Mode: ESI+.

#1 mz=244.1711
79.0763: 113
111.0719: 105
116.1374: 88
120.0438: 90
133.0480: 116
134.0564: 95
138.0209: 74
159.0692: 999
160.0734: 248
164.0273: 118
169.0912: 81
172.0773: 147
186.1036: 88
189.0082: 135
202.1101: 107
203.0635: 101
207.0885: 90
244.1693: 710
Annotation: Tentative composition C16H22NO+. Retention 3.8 min.

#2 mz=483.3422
152.1012: 147
189.1367: 172
209.1362: 142
211.1514: 136
227.1406: 172
228.1465: 178
250.1552: 134 C15H22O3+•
290.1842: 138
295.2057: 196
310.6988: 147
319.2467: 195 C17H35O5+
337.2524: 568 C24H33O+
338.2513: 151 C16H36NO6+
338.2574: 138
370.2265: 147
412.2841: 999 C26H38NO3+
413.2866: 430
430.2901: 155
Annotation: Likely glycocholic acid, CC(CCC(=O)NCC(=O)O)C1CCC2C3C(O)CC4CC(O)CCC4(C)C3CC(O)C12C (C26H43NO6, [M+NH4]+). Likely class: Steroids and steroid derivatives. Estimated probability 0.77. Retention 4.6 min.
Ranked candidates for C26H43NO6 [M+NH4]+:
77% glycocholic acid, CC(CCC(=O)NCC(=O)O)C1CCC2C3C(O)CC4CC(O)CCC4(C)C3CC(O)C12C
6% CC(CCC(=O)NCC(=O)O)C1CCC2C3(O)CCC4CC(O)CCC4(C)C3CC(O)C12C
17% not listed

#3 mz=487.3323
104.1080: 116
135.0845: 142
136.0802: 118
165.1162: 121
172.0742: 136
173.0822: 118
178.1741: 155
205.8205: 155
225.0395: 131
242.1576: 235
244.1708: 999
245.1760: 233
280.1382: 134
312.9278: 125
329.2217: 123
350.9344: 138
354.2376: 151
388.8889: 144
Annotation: Tentative composition C32H43N2O2+. Some main peaks are unassigned, so the spectrum may be mixed. Retention 4.9 min.

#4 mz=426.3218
133.1000: 91 C10H13+
145.1023: 108
147.1157: 151 C11H15+
161.1330: 101 C12H17+
171.1158: 108 C13H15+
192.0702: 96
199.1519: 196
207.1415: 104
209.1294: 139
213.1643: 211 C16H21+
241.1899: 114
245.1501: 122
247.1642: 109
254.1970: 85
259.1829: 89
319.2469: 145 C17H35O5+
355.2636: 999 C24H35O2+
356.2658: 326
Annotation: Tentatively cholic acid, CC(CCC(=O)O)C1CCC2C3C(O)CC4CC(O)CCC4(C)C3CC(O)C12C or a related isomer (C24H40O5, [M+NH4]+). Likely class: Steroids and steroid derivatives. Estimated probability 0.65. Retention 5.1 min.
Ranked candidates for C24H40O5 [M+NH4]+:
7% 1beta,3alpha,7alpha-Trihydroxy-5beta-cholan-24-oic Acid, CC(CCC(=O)O)C1CCC2C3C(O)CC4CC(O)CC(O)C4(C)C3CCC12C
6% avicholic acid, CC(CCC(=O)O)C1C(O)CC2C3C(O)CC4CC(O)CCC4(C)C3CCC21C
4% cholic acid, CC(CCC(=O)O)C1CCC2C3C(O)CC4CC(O)CCC4(C)C3CC(O)C12C
83% not listed

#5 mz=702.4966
173.1004: 111
184.0699: 99
217.1129: 88
288.2874: 999 C17H38NO2+
289.2961: 393
293.7505: 85
311.2891: 109
323.1758: 87
331.0852: 95
337.2368: 93 C20H33O4+
339.2805: 128
354.2711: 119
425.0540: 95
462.1859: 88
476.2438: 99
502.3550: 102 C30H48NO5+
531.7771: 97
643.9951: 95
Annotation: Tentative composition C41H68NO8+. This scan alone may not settle the call. Estimated probability 0.76. Retention 5.3 min.

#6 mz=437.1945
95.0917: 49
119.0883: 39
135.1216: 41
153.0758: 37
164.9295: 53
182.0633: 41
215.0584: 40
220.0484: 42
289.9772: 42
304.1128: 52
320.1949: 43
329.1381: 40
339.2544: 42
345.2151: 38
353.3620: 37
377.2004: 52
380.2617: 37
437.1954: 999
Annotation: Tentative composition C24H30NaO6+. This scan alone may not settle the call. Retention 5.6 min.

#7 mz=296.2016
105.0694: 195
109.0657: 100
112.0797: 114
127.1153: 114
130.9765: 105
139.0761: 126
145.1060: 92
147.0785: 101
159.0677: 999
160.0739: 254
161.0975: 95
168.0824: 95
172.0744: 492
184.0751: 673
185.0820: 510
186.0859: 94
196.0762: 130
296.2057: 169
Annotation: Low-mass fragments fit 109.0657 C7H9O+, 105.0694 C8H9+. Retention 5.8 min.

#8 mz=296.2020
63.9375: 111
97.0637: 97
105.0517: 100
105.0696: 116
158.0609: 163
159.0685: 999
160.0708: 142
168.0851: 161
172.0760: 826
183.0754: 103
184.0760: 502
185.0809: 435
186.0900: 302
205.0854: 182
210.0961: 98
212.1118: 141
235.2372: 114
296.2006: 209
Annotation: Candidate ion formulas, none certain: C20H26NO+, score 0.81. Top candidate: [M+H]+ of C20H25NO. If C20H26NO+: main product ions: 186.0900 C12H12NO+, 184.0760 C12H10NO+, 172.0760 C11H10NO+, 158.0609 C10H8NO+, 105.0696 C8H9+, 97.0637 C6H9O+. Retention 5.9 min.

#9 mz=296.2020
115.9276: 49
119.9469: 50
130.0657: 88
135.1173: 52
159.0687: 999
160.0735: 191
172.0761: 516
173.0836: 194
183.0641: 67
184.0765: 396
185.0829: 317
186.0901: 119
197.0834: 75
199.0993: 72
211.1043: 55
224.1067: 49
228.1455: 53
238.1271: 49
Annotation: Candidate ion formulas, none certain: C20H26NO+, score 0.84. Top candidate: [M+H]+ of C20H25NO. If C20H26NO+: fragments: 224.1067 C15H14NO+, 186.0901 C12H12NO+, 184.0765 C12H10NO+, 172.0761 C11H10NO+, 135.1173 C10H15+, 130.0657 C9H8N+. Retention 6.0 min.

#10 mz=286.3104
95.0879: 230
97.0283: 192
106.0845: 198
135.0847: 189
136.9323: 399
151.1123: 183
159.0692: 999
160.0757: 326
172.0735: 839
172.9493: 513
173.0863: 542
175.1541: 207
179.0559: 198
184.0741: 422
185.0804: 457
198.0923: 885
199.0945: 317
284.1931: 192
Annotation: No confident match or formula. Retention 6.2 min.

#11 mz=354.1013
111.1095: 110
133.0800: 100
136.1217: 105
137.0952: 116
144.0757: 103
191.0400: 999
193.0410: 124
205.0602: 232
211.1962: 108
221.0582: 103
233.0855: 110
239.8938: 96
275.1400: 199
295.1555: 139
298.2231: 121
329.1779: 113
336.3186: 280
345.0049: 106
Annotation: Low-mass fragments fit 144.0757 C5H10N3O2+. Retention 6.2 min.

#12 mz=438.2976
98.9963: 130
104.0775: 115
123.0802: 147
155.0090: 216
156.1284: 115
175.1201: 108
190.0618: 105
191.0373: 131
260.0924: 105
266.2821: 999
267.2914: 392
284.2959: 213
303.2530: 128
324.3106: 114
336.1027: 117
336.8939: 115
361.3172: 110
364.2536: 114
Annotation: Tentative composition C21H45NO6P+. Retention 6.3 min.

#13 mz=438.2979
90.9756: 71
98.9866: 74
125.0039: 79
142.0524: 92
144.0662: 69 C6H10NO3+
162.1005: 70
162.9469: 70
165.1160: 73
247.0053: 99
254.2809: 71
266.2843: 999 C18H36N+
267.2841: 248
279.1406: 75
284.2953: 253 C18H38NO+
285.2948: 89
321.2304: 87
337.2110: 89
343.2165: 71
Annotation: Tentative composition C21H45NO6P+. Estimated probability 0.60. Retention 6.4 min.

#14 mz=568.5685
133.0869: 104
270.3170: 999 C18H40N+
271.3209: 208
Annotation: Tentative composition C36H74NO3+. This scan alone may not settle the call. Estimated probability 0.79. Retention 7.1 min.

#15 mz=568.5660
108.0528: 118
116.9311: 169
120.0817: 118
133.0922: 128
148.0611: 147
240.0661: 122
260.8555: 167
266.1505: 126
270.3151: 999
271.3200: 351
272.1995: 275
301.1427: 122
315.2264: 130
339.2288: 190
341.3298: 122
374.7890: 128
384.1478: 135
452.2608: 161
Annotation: Tentative composition C36H74NO3+. Some main peaks are unassigned, so the spectrum may be mixed. Retention 7.2 min.

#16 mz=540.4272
100.0748: 85 C5H10NO+
115.0758: 84 C6H11O2+
140.1468: 77
141.0944: 74
169.0773: 146
177.1087: 86
195.1788: 79
197.0812: 193 C10H13O4+
256.2547: 75
270.1867: 73 C18H24NO+
270.2793: 999 C17H36NO+
270.3198: 84
271.2823: 245
288.2944: 114
297.1695: 97 C16H25O5+
340.2068: 74
538.5938: 109
540.4249: 407 C31H58NO6+ (precursor)
Annotation: Tentative composition C31H58NO6+. This scan alone may not settle the call. Estimated probability 0.65. Retention 7.5 min.

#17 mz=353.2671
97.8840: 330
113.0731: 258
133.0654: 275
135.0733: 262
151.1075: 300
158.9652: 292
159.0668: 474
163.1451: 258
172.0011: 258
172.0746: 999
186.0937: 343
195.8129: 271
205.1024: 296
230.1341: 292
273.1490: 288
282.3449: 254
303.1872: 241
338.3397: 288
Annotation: Low-mass fragments fit 151.1075 C5H15N2O3+. Retention 7.6 min.

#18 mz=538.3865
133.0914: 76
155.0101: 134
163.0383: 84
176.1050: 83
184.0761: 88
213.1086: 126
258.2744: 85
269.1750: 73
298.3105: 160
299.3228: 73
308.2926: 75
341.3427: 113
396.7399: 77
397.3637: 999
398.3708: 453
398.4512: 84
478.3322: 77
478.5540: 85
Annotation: Composition C27H57NO7P+; not identified further. This scan alone may not settle the call. Retention 8.0 min.

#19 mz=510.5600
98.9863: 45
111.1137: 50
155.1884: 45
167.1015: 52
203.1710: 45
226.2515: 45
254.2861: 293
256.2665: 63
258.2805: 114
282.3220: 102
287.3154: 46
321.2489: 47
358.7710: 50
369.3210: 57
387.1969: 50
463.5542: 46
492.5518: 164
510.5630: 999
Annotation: Tentative composition C34H72NO+. Retention 8.5 min.

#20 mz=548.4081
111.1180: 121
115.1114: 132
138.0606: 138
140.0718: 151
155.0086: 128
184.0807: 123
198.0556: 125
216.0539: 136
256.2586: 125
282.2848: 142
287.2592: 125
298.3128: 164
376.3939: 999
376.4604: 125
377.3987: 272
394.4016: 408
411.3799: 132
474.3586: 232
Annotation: Tentative composition C29H59NO6P+. This scan alone may not settle the call. Retention 8.6 min.

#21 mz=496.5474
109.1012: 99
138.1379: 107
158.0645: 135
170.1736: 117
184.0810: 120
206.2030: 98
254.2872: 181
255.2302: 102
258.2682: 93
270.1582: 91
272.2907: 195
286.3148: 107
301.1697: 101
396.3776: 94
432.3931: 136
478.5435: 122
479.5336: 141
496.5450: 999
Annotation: Tentative composition C33H70NO+. This scan alone may not settle the call. Some main peaks are unassigned, so the spectrum may be mixed. Retention 9.2 min.

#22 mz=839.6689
99.9854: 89
112.0942: 89
164.0090: 75
184.0738: 999 C5H15NO4P+
185.0768: 80
203.1310: 73
256.9946: 79
272.1439: 90 C20H18N+
300.0139: 76
413.2503: 82
415.3834: 76
521.5167: 73
778.5920: 109
780.5592: 135
780.6198: 83
781.5706: 113
837.6628: 80
837.9292: 85
Annotation: Probably PC O-40:5, C48H88NO7P, as [M+NH4]+. This scan alone may not settle the call. Estimated probability 0.70. Retention 9.5 min.

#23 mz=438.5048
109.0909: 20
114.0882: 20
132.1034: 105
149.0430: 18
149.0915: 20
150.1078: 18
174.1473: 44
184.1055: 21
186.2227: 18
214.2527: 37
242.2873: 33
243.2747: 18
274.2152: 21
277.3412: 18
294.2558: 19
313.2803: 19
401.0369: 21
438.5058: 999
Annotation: Tentative composition C30H64N+. This scan alone may not settle the call. Retention 9.6 min.

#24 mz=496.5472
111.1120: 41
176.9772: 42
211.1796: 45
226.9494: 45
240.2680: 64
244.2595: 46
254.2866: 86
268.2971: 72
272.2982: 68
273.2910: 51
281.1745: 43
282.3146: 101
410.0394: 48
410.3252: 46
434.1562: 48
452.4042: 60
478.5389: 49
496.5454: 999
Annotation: Tentative composition C33H70NO+. This scan alone may not settle the call. Retention 9.8 min.

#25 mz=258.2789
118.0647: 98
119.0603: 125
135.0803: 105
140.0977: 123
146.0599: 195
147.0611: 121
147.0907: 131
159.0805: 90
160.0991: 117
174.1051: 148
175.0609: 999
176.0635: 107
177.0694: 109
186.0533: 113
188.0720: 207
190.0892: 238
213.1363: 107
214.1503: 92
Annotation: No annotation. Retention 10.9 min.

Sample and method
Study organism: Pseudomonas aeruginosa group
Instrument: maXis
Setting: pH 5
Material: sputum culture in artificial CF medium
Health: cystic fibrosis
Dataset: WinCF pH Experiments
Keywords: cystic fibrosis
